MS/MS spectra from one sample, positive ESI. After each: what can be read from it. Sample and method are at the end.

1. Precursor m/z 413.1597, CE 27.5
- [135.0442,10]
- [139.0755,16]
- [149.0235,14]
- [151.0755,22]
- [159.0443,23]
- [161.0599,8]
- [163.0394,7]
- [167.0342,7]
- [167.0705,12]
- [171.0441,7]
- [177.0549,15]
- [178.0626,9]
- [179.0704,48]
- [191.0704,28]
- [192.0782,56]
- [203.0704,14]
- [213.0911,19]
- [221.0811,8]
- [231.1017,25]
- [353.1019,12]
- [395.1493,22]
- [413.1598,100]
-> [M+H]+ of C23H24O7; a weak lead is dalpanol, COc1cc2c(cc1OC)C1C(=O)c3ccc4c(c3OC1CO2)CC(C(C)(C)O)O4 or something close to it. Class: Isoflavonoids.
Candidates for C23H24O7 [M+H]+, with the chance of each: 0.09 Dihydroamorphigenin, COc1cc2c(cc1OC)C1C(=O)c3ccc4c(c3OC1CO2)CC(C(C)CO)O4; 0.06 dalpanol, COc1cc2c(cc1OC)C1C(=O)c3ccc4c(c3OC1CO2)CC(C(C)(C)O)O4; 0.04 COc1cc2c(cc1OC)C1C(=O)c3ccc4c(c3OC1CO2)CC(O)C(C)(C)O4; 0.81 something else
Peak assignments: 413.1598 precursor; 395.1493 C23H23O6+ (H2O lost); 353.1019 C20H17O6+ (C3H8O lost); 231.1017 C14H15O3+; 221.0811 C12H13O4+; 213.0911 C14H13O2+; 203.0704 C12H11O3+; 192.0782 C11H12O3+•; 191.0704 C11H11O3+; 179.0704 C10H11O3+; 178.0626 C10H10O3+•; 177.0549 C10H9O3+; 171.0441 C11H7O2+; 167.0705 C9H11O3+; 167.0342 C8H7O4+; 163.0394 C9H7O3+; 161.0599 C10H9O2+; 159.0443 C10H7O2+; 151.0755 C9H11O2+; 149.0235 C8H5O3+; 139.0755 C8H11O2+; 135.0442 C8H7O2+

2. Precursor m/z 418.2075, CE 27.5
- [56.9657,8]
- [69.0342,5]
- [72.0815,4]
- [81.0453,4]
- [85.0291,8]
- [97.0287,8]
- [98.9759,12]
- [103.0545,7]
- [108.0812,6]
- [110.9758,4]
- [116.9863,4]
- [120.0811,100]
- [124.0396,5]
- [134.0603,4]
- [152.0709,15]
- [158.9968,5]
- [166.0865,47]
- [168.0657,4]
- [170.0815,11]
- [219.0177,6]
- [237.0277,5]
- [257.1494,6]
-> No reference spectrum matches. No formula scored well. Fragments with one fitting formula: 170.0815 C8H12NO3+, 166.0865 C9H12NO2+, 152.0709 C8H10NO2+, 124.0396 C6H6NO2+, 120.0811 C8H10N+, 108.0812 C7H10N+, 103.0545 C8H7+, 97.0287 C5H5O2+.

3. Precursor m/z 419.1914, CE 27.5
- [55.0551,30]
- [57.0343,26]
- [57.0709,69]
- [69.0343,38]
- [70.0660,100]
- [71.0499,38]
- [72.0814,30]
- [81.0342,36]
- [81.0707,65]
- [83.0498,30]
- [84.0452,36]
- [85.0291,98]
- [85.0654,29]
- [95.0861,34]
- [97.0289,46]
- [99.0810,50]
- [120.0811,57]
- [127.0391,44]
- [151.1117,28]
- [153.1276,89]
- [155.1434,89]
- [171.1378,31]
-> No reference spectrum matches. No formula scored well. Losses from the precursor: C12H20O10 to 95.0861. Fragments with one fitting formula: 171.1378 C10H19O2+, 155.1434 C10H19O+, 153.1276 C10H17O+, 151.1117 C10H15O+, 127.0391 C6H7O3+, 120.0811 C8H10N+, 99.0810 C6H11O+, 97.0289 C5H5O2+, 95.0861 C7H11+.

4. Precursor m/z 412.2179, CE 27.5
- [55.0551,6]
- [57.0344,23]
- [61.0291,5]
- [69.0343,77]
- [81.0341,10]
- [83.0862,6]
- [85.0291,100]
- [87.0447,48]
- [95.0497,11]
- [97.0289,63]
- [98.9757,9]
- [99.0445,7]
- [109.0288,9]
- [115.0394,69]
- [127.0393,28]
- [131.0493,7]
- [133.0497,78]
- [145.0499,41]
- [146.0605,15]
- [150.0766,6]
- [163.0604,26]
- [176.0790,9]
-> [M+NH4]+ of C17H30O10; a weak lead is CC(C)=CCCOC1OC(COC2OCC(O)(CO)C2O)C(O)C(O)C1O or something close to it. Class: Fatty Acyls.
Peak assignments: 163.0604 C6H11O5+; 150.0766 C5H12NO4+; 145.0499 C6H9O4+; 133.0497 C5H9O4+; 131.0493 C9H7O+; 127.0393 C6H7O3+; 115.0394 C5H7O3+; 109.0288 C6H5O2+; 99.0445 C5H7O2+; 97.0289 C5H5O2+; 95.0497 C6H7O+; 87.0447 C4H7O2+; 85.0291 C4H5O2+; 83.0862 C6H11+; 81.0341 C5H5O+; 69.0343 C4H5O+; 61.0291 C2H5O2+; 57.0344 C3H5O+; 55.0551 C4H7+

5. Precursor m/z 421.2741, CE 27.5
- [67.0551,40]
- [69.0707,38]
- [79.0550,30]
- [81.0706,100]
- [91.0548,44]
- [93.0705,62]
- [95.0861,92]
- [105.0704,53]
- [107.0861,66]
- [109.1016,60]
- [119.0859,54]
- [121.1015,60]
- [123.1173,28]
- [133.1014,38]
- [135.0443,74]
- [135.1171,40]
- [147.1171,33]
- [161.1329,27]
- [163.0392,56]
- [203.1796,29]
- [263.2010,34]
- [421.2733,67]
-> Best ion formula, uncertain: C28H37O3+.
Peak assignments: 421.2733 precursor; 263.2010 C17H27O2+; 203.1796 C15H23+; 163.0392 C9H7O3+; 161.1329 C12H17+; 147.1171 C11H15+; 135.1171 C10H15+; 135.0443 C8H7O2+; 133.1014 C10H13+; 123.1173 C9H15+; 121.1015 C9H13+; 119.0859 C9H11+; 109.1016 C8H13+; 107.0861 C8H11+; 105.0704 C8H9+; 95.0861 C7H11+; 93.0705 C7H9+; 91.0548 C7H7+; 81.0706 C6H9+; 79.0550 C6H7+; 69.0707 C5H9+; 67.0551 C5H7+

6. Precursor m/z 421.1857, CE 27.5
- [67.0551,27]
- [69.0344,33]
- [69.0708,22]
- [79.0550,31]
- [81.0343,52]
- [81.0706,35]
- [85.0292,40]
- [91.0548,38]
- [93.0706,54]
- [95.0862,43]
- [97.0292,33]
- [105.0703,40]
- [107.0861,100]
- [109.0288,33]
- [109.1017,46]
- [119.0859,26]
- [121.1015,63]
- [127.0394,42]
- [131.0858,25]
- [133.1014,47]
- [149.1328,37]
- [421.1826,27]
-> Ion C22H29O8+, likely [M+H]+ of C22H28O8; structure open.
Peak assignments: 421.1826 precursor; 149.1328 C11H17+; 133.1014 C10H13+; 131.0858 C10H11+; 127.0394 C6H7O3+; 121.1015 C9H13+; 119.0859 C9H11+; 109.1017 C8H13+; 109.0288 C6H5O2+; 107.0861 C8H11+; 105.0703 C8H9+; 97.0292 C5H5O2+; 95.0862 C7H11+; 93.0706 C7H9+; 91.0548 C7H7+; 85.0292 C4H5O2+; 81.0706 C6H9+; 81.0343 C5H5O+; 79.0550 C6H7+; 69.0708 C5H9+; 69.0344 C4H5O+; 67.0551 C5H7+

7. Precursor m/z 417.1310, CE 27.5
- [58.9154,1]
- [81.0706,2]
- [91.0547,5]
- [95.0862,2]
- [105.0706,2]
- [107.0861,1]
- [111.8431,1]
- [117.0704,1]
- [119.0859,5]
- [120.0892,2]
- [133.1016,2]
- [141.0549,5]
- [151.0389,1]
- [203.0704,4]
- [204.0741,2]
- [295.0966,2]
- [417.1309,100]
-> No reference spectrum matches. No formula scored well. Fragments with one fitting formula: 151.0389 C8H7O3+, 141.0549 C7H9O3+, 133.1016 C10H13+, 119.0859 C9H11+, 117.0704 C9H9+, 107.0861 C8H11+, 91.0547 C7H7+.

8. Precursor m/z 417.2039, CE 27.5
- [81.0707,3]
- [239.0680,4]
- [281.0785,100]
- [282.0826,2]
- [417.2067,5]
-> Best ion formula, uncertain: C25H30NaO4+.
Candidates for C25H30O4 [M+Na]+, with the chance of each: 0.27 CC(C)=CCCC(C)=CCOC(=O)c1c(O)cc(O)cc1CCc1ccccc1; 0.73 something else
Peak assignments: 417.2067 precursor; 281.0785 C15H14NaO4+

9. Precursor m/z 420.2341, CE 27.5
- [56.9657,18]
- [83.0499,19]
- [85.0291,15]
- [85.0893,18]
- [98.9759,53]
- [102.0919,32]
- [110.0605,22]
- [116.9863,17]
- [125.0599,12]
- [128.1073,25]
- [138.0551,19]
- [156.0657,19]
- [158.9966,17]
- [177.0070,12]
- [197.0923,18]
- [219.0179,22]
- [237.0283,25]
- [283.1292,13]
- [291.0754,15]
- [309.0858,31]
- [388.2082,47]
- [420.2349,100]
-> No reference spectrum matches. No formula scored well. Losses from the precursor: CH4O to 388.2082. Fragments with one fitting formula: 156.0657 C7H10NO3+, 138.0551 C7H8NO2+, 128.1073 C7H14NO+, 125.0599 C7H9O2+, 110.0605 C6H8NO+, 102.0919 C5H12NO+.

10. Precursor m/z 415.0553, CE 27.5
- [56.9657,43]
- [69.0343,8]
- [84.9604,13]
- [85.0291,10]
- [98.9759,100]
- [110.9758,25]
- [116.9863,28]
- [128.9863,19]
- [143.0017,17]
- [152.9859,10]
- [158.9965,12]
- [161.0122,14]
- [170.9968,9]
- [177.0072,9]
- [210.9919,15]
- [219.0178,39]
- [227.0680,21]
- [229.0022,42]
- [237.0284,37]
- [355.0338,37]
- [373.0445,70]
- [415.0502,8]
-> Likely calcium adduct ion: CaC15H19O11+.

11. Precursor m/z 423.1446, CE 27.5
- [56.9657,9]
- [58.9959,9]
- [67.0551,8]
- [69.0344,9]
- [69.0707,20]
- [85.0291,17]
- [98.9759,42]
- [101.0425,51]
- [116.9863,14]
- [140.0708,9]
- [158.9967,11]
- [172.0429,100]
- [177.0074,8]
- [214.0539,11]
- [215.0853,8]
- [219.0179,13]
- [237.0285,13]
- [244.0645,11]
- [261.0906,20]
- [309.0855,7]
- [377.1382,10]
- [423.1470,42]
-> Ion C16H27N2O9S+, likely [M+H]+ of C16H26N2O9S; structure open.
Peak assignments: 423.1470 precursor; 377.1382 C15H25N2O7S+ (CH2O2 lost); 261.0906 C10H17N2O4S+; 244.0645 C10H14NO4S+; 219.0179 C4H11O8S+; 215.0853 C9H15N2O2S+; 214.0539 C9H12NO3S+; 172.0429 C7H10NO2S+; 158.9967 C2H7O6S+; 140.0708 C7H10NO2+; 101.0425 C5H9S+; 85.0291 C4H5O2+; 69.0707 C5H9+; 69.0344 C4H5O+; 67.0551 C5H7+; 58.9959 C2H3S+

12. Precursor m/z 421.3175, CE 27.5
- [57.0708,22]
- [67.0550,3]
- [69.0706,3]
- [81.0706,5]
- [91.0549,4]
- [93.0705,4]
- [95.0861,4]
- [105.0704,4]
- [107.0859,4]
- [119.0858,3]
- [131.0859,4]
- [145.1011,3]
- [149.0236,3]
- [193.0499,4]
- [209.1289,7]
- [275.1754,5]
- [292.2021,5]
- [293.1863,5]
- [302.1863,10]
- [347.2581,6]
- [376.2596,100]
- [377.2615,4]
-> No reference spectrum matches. Formula candidates: C23H41N4O3+ (score 0.24, explains 63%). Losses from the precursor: C2H7N to 376.2596.

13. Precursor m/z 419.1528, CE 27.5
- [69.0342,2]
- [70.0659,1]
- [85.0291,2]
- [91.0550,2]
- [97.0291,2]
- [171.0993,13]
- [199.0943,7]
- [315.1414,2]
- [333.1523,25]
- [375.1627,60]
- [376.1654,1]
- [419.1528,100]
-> Ion C16H28NaO11+, likely [M+Na]+ of C16H28O11; structure open.
Peak assignments: 419.1528 precursor; 375.1627 C15H28NaO9+ (CO2 lost); 333.1523 C13H26NaO8+ (C3H2O3 lost); 315.1414 C13H24NaO7+; 199.0943 C8H16NaO4+; 171.0993 C7H16NaO3+

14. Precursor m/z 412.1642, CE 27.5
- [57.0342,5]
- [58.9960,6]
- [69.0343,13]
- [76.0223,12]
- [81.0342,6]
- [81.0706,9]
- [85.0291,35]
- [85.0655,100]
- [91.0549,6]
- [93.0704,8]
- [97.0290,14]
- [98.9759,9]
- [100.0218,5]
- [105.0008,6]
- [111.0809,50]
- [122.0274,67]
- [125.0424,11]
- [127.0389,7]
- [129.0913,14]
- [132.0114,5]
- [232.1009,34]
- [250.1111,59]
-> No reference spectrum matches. No formula scored well. Losses from the precursor: C6H10O5 to 250.1111, C6H12O6 to 232.1009. Fragments with one fitting formula: 129.0913 C7H13O2+, 127.0389 C6H7O3+, 111.0809 C7H11O+, 93.0704 C7H9+.

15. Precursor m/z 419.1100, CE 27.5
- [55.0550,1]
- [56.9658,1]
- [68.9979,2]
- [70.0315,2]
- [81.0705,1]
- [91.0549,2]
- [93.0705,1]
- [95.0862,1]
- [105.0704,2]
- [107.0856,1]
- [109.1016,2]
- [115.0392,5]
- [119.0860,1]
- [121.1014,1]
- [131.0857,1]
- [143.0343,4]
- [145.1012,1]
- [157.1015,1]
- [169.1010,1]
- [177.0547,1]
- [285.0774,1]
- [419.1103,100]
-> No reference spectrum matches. No formula scored well. Fragments with one fitting formula: 169.1010 C13H13+, 157.1015 C12H13+, 145.1012 C11H13+, 143.0343 C6H7O4+, 131.0857 C10H11+, 121.1014 C9H13+, 119.0860 C9H11+, 115.0392 C5H7O3+, 109.1016 C8H13+, 107.0856 C8H11+, 105.0704 C8H9+, 93.0705 C7H9+.

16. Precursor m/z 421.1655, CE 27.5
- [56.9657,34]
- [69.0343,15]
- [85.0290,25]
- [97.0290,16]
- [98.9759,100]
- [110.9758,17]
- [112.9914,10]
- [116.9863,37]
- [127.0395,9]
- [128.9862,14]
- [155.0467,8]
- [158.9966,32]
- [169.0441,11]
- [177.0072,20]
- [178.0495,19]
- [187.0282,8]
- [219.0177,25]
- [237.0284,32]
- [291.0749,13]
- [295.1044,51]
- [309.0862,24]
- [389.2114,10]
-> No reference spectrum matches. No formula scored well. Fragments with one fitting formula: 127.0395 C6H7O3+, 97.0290 C5H5O2+.

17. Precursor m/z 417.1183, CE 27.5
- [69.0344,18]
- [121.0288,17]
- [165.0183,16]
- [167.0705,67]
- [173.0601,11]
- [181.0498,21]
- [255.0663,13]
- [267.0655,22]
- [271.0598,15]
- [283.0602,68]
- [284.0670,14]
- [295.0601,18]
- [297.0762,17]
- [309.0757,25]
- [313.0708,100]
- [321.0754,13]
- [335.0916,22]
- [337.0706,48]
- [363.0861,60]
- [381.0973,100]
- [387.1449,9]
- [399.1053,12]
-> [M+H]+ of C21H20O9; a weak lead is CC1OC(c2c(O)cc3oc(-c4ccc(O)cc4)cc(=O)c3c2O)C(O)C(O)C1O or something close to it. Class: Flavonoids.
Candidates for C21H20O9 [M+H]+, with the chance of each: 0.35 CC1OC(c2c(O)cc3oc(-c4ccc(O)cc4)cc(=O)c3c2O)C(O)C(O)C1O; 0.65 something else
Peak assignments: 381.0973 C21H17O7+ (2 H2O lost); 363.0861 C21H15O6+ (3 H2O lost); 337.0706 C19H13O6+ (C2H8O3 lost); 335.0916 C20H15O5+ (CH6O4 lost); 321.0754 C19H13O5+ (C2H8O4 lost); 313.0708 C17H13O6+; 309.0757 C18H13O5+; 297.0762 C17H13O5+; 295.0601 C17H11O5+; 283.0602 C16H11O5+; 271.0598 C15H11O5+; 267.0655 C16H11O4+; 255.0663 C15H11O4+; 181.0498 C9H9O4+; 173.0601 C11H9O2+; 167.0705 C9H11O3+; 165.0183 C8H5O4+; 121.0288 C7H5O2+; 69.0344 C4H5O+

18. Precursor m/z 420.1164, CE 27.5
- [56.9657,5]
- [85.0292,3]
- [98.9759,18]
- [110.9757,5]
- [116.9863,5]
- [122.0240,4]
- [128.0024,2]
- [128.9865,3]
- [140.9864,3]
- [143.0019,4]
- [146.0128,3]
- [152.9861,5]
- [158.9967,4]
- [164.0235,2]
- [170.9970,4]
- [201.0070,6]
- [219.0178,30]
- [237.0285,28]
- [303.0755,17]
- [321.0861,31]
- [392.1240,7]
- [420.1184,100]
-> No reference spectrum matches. No formula scored well.

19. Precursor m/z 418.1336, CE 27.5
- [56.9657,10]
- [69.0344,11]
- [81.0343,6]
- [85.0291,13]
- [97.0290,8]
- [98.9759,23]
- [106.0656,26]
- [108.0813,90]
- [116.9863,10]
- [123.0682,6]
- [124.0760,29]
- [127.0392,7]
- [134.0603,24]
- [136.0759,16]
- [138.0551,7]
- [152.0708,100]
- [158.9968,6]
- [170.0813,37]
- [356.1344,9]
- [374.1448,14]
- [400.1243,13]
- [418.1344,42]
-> Likely Cc1ncc(COC2OC(COC(=O)CC(=O)O)C(O)C(O)C2O)c(CO)c1O or a close isomer (C17H23NO11, [M+H]+). Class: Pyridines and derivatives.
Candidates for C17H23NO11 [M+H]+, with the chance of each: 0.72 Cc1ncc(COC2OC(COC(=O)CC(=O)O)C(O)C(O)C2O)c(CO)c1O; 0.28 something else
Peak assignments: 418.1344 precursor; 400.1243 C17H22NO10+ (H2O lost); 374.1448 C16H24NO9+ (CO2 lost); 356.1344 C16H22NO8+ (CH2O3 lost); 170.0813 C8H12NO3+; 152.0708 C8H10NO2+; 138.0551 C7H8NO2+; 136.0759 C8H10NO+; 134.0603 C8H8NO+; 127.0392 C6H7O3+; 124.0760 C7H10NO+; 108.0813 C7H10N+; 106.0656 C7H8N+; 97.0290 C5H5O2+; 85.0291 C4H5O2+; 81.0343 C5H5O+; 69.0344 C4H5O+

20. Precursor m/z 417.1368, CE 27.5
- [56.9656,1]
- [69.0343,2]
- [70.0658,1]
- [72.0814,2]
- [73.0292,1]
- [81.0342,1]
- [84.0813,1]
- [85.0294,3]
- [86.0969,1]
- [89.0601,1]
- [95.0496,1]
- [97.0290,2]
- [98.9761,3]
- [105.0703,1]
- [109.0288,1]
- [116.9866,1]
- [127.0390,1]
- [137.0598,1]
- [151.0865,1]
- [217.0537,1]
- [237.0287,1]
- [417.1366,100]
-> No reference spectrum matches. No formula scored well. Fragments with one fitting formula: 151.0865 C8H11N2O+, 137.0598 C8H9O2+, 127.0390 C6H7O3+, 109.0288 C6H5O2+, 105.0703 C8H9+, 97.0290 C5H5O2+, 95.0496 C6H7O+, 89.0601 C4H9O2+, 86.0969 C5H12N+, 84.0813 C5H10N+.

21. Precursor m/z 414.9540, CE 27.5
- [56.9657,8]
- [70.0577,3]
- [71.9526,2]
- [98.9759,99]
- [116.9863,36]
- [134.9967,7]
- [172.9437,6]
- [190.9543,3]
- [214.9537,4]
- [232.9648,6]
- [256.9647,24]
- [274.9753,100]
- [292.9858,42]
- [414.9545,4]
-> Likely inorganic or metal-containing ion.

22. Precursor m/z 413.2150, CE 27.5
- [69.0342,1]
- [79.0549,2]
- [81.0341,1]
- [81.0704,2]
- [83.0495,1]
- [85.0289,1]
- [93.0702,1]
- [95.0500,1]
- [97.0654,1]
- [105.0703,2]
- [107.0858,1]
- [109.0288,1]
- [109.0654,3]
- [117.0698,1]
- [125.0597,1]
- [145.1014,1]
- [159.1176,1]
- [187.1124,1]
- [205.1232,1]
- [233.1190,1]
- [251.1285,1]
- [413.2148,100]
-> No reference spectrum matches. No formula scored well. Fragments with one fitting formula: 145.1014 C11H13+, 125.0597 C7H9O2+, 117.0698 C9H9+, 109.0654 C7H9O+, 109.0288 C6H5O2+, 107.0858 C8H11+, 105.0703 C8H9+, 93.0702 C7H9+, 85.0289 C4H5O2+, 83.0495 C5H7O+, 81.0704 C6H9+.

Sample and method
Species named by the depositors: Amorpha fruticosa
Acquired on: Q Exactive
Data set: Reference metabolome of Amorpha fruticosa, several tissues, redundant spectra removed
